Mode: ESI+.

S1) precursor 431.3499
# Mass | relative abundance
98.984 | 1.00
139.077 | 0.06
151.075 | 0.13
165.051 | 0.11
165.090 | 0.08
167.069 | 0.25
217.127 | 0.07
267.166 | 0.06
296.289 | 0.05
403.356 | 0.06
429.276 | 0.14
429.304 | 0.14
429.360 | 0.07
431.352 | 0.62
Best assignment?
Best ion formula, uncertain: C28H47O3+. This scan alone may not settle the call. Much of the strong signal is not assigned to this ion. RT = 551 s

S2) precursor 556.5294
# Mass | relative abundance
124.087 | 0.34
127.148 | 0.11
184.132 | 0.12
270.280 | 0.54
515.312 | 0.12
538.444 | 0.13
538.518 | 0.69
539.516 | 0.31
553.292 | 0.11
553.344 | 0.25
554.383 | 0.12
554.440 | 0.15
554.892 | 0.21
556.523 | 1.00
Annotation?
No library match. No formula scored well. Neutral losses: H2O to 538.518. By mass alone: 127.148 C9H19+. RT = 555 s

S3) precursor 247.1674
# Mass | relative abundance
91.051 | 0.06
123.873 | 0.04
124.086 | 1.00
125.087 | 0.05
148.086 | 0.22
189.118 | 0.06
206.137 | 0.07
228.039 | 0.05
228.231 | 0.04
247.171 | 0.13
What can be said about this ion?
Best ion formula, uncertain: C16H23O2+. This scan alone may not settle the call. Much of the strong signal is not assigned to this ion. RT = 591 s

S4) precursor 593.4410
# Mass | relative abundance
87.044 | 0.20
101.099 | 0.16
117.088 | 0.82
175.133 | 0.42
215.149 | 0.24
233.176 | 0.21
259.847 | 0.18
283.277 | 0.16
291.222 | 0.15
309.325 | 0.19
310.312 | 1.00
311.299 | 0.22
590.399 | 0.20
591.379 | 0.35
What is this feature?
Best ion formula, uncertain: C30H61N2O9+. This scan alone may not settle the call. RT = 557 s

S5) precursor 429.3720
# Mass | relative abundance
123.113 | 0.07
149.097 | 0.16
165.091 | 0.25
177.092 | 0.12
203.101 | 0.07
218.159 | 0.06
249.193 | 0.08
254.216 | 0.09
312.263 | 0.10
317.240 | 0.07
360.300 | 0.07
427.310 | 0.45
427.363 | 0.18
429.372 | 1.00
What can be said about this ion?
Best ion formula, uncertain: C29H49O2+. RT = 546 s

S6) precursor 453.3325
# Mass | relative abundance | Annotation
89.062 | 0.04 | 
98.984 | 0.05 | 
124.113 | 0.04 | 
125.857 | 0.04 | 
157.116 | 0.04 | 
174.137 | 0.04 | 
185.161 | 0.05 | 
187.036 | 0.38 | C9H8NaO3+
187.145 | 0.07 | 
189.039 | 0.04 | 
287.180 | 0.05 | 
335.137 | 0.04 | 
451.343 | 0.04 | 
453.333 | 1.00 | C28H46NaO3+ (precursor)
Identity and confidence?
Best ion formula, uncertain: C28H46NaO3+. This ion alone may not settle the call. RT = 553 s

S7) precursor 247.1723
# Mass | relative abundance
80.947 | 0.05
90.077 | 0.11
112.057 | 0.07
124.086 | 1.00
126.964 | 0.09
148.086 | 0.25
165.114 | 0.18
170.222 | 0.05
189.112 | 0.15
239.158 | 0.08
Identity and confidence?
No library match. No formula scored well. RT = 585 s

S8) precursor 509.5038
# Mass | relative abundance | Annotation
89.057 | 0.04 | 
124.086 | 0.04 | 
240.225 | 0.05 | 
253.265 | 0.13 | 
254.246 | 0.35 | C16H32NO+
255.250 | 0.10 | 
281.292 | 0.06 | 
282.278 | 0.33 | C18H36NO+
283.277 | 0.10 | 
465.415 | 0.05 | 
491.504 | 0.04 | 
506.862 | 0.04 | 
507.335 | 0.05 | 
509.504 | 1.00 | C32H65N2O2+ (precursor)
What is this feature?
Best ion formula, uncertain: C32H65N2O2+. Class: Fatty Acyls. RT = 580 s

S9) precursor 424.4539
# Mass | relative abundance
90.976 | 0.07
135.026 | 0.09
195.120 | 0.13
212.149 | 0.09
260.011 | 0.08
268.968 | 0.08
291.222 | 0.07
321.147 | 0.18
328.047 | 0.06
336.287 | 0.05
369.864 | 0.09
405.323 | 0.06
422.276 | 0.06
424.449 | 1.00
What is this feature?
Best ion formula, uncertain: C28H58NO+. This scan alone may not settle the call. RT = 596 s

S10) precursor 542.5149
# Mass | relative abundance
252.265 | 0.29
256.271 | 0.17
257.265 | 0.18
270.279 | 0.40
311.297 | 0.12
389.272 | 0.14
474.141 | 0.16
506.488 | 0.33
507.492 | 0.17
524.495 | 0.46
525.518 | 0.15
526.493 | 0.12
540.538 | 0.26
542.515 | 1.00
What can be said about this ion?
Best ion formula, uncertain: C33H68NO4+. RT = 545 s

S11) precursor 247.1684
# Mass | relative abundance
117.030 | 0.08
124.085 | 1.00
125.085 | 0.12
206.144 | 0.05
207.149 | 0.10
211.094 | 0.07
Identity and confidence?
Best ion formula, uncertain: C16H23O2+. This scan alone may not settle the call. Much of the strong signal is not assigned to this ion. RT = 568 s

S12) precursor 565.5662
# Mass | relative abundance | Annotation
186.125 | 0.05 | 
267.191 | 0.05 | 
281.293 | 0.13 | 
282.278 | 1.00 | C18H36NO+
283.283 | 0.10 | 
299.307 | 0.31 | C18H39N2O+
309.321 | 0.14 | 
310.310 | 0.91 | C20H40NO+
311.312 | 0.28 | 
327.335 | 0.21 | C20H43N2O+
328.337 | 0.06 | 
562.335 | 0.05 | 
563.374 | 0.05 | 
565.565 | 0.68 | C36H73N2O2+ (precursor)
What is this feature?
Likely N-[2-(hexadecanoylamino)ethyl]octadecanamide, CCCCCCCCCCCCCCCCCC(=O)NCCNC(=O)CCCCCCCCCCCCCCC or a close isomer (C36H72N2O2, [M+H]+). Class: Fatty Acyls. This scan alone may not settle the call. RT = 533 s.
Structure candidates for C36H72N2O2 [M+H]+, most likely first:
  74% N-[2-(hexadecanoylamino)ethyl]octadecanamide, CCCCCCCCCCCCCCCCCC(=O)NCCNC(=O)CCCCCCCCCCCCCCC
  26% not listed

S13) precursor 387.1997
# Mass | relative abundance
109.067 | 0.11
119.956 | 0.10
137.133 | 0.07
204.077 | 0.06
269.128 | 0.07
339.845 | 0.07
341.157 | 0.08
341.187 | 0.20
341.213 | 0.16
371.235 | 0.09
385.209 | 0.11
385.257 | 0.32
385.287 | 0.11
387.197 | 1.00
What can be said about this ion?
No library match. No formula scored well. Neutral losses: C2H6O to 341.157. By mass alone: 137.133 C10H17+. RT = 551 s

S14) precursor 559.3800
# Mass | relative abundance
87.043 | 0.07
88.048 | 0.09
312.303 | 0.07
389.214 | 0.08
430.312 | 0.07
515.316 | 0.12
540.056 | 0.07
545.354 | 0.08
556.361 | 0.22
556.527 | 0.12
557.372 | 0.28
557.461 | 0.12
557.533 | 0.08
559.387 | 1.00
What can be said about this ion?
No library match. No formula scored well. By mass alone: 87.043 C4H7O2+. RT = 590 s

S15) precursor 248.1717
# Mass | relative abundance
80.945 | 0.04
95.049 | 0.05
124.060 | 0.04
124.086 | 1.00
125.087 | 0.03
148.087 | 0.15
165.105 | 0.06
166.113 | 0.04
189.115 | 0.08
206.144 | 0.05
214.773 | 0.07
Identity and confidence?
Best ion formula, uncertain: C16H23O2+. The selected precursor is its M+1 isotope peak. RT = 589 s

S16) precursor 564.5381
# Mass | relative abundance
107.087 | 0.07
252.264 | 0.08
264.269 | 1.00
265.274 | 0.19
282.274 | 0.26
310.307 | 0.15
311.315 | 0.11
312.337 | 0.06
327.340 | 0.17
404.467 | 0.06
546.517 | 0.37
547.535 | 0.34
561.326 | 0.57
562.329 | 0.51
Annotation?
The ion is C36H70NO3+. This scan alone may not settle the call. Much of the strong signal is not assigned to this ion. RT = 596 s

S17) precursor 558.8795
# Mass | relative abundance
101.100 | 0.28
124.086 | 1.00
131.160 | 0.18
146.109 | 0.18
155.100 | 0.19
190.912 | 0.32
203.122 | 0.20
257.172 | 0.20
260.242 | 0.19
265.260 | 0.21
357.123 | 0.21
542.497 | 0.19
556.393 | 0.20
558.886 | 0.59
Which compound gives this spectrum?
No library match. No formula scored well. By mass alone: 124.086 C6H10N3+. RT = 549 s

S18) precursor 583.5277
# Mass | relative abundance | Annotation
94.075 | 0.07 | 
111.115 | 0.08 | 
117.092 | 0.07 | 
153.126 | 0.12 | 
177.164 | 0.07 | C13H21+
181.157 | 0.06 | 
195.172 | 0.08 | 
247.241 | 0.12 | C18H31+
265.252 | 0.42 | C18H33O+
266.251 | 0.11 | 
283.262 | 1.00 | C18H35O2+
284.266 | 0.24 | 
300.259 | 0.06 | 
581.282 | 0.10 | 
Identity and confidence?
C36H71O5+; most likely C36H70O5 as [M+H]+. No structure assigned. Class: Fatty Acyls. RT = 573 s.
Structure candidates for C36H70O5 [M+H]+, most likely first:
  15% 12-(12-hydroxyoctadecanoyloxy)octadecanoic acid, CCCCCCC(O)CCCCCCCCCCC(=O)OC(CCCCCC)CCCCCCCCCCC(=O)O
  10% 12-(7-hydroxyoctadecanoyloxy)octadecanoic acid, CCCCCCCCCCCC(O)CCCCCC(=O)OC(CCCCCC)CCCCCCCCCCC(=O)O
  75% not listed

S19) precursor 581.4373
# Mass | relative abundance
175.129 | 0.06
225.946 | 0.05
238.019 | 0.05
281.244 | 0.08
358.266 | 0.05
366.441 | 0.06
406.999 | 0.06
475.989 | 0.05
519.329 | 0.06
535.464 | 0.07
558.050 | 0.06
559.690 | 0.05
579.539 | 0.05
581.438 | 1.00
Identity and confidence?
Best ion formula, uncertain: C32H62NaO7+. This ion alone may not settle the call. RT = 553 s

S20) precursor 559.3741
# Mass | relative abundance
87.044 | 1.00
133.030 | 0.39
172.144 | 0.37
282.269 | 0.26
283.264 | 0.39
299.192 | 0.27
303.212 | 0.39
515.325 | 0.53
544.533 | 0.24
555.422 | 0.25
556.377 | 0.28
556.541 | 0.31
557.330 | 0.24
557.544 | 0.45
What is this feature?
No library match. No formula scored well. By mass alone: 172.144 C8H18N3O+, 87.044 C4H7O2+. RT = 595 s

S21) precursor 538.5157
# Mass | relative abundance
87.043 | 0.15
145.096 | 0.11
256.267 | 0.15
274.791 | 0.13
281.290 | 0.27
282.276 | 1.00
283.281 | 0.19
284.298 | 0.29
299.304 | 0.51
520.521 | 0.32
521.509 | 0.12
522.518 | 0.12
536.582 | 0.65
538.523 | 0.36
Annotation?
The ion is C34H68NO3+. This scan alone may not settle the call. Much of the strong signal is not assigned to this ion. RT = 575 s

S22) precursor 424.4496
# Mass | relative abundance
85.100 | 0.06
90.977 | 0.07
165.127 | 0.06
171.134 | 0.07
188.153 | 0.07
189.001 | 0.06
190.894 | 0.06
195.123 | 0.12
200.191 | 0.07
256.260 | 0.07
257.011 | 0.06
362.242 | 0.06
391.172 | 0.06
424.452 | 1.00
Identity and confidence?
Best ion formula, uncertain: C28H58NO+. This scan alone may not settle the call. RT = 597 s

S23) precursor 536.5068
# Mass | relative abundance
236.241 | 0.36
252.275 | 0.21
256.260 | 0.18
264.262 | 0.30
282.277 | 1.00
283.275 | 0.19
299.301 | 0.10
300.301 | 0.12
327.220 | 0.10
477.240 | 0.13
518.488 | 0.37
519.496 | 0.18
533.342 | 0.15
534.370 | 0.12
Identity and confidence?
The ion is C34H66NO3+. This scan alone may not settle the call. Much of the strong signal is not assigned to this ion. RT = 562 s

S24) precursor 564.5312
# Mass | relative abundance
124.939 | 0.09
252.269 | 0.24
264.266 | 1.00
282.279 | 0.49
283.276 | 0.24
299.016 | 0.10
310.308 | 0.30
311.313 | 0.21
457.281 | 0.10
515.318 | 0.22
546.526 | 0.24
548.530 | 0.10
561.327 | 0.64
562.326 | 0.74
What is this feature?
The ion is C36H70NO3+. This scan alone may not settle the call. RT = 597 s

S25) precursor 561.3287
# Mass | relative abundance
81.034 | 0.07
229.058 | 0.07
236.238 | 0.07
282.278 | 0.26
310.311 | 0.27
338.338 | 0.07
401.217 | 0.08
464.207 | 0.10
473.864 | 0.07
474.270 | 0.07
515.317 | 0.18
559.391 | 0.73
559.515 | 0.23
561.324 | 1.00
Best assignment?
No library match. No formula scored well. By mass alone: 81.034 C5H5O+. RT = 574 s

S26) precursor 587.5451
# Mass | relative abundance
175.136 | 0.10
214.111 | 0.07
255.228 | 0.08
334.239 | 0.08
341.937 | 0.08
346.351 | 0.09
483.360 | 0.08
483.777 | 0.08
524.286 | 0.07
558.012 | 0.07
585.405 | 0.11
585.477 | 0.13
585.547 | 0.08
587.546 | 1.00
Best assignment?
Best ion formula, uncertain: C36H72N2NaO2+. This ion alone may not settle the call. RT = 537 s

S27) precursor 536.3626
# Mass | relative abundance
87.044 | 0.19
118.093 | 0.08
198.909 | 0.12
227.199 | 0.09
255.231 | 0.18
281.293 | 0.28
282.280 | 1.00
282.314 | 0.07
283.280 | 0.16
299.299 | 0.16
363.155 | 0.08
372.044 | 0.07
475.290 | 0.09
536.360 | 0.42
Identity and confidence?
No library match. No formula scored well. By mass alone: 87.044 C4H7O2+. RT = 548 s

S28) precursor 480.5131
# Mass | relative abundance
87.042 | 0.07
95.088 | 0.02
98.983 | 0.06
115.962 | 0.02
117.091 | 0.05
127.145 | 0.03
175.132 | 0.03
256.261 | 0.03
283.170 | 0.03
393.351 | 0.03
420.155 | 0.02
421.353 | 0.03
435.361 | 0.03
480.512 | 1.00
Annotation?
Best ion formula, uncertain: C32H66NO+. This scan alone may not settle the call. RT = 566 s

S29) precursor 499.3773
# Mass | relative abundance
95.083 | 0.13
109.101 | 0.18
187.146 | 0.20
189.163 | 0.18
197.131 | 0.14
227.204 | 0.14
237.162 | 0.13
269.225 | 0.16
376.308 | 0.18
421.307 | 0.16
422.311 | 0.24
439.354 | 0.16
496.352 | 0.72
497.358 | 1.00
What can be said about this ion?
Best ion formula, uncertain: C32H51O4+. This scan alone may not settle the call. RT = 527 s

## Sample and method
Organism or sample type: Homo sapiens
Mass spectrometer: maXis impact HD
Material: stool (fecal swab)
Extract: 90% ethanol-water
Method: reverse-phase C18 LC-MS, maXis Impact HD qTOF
Dataset: American Gut Phase 1 - Metabolomics
MassIVE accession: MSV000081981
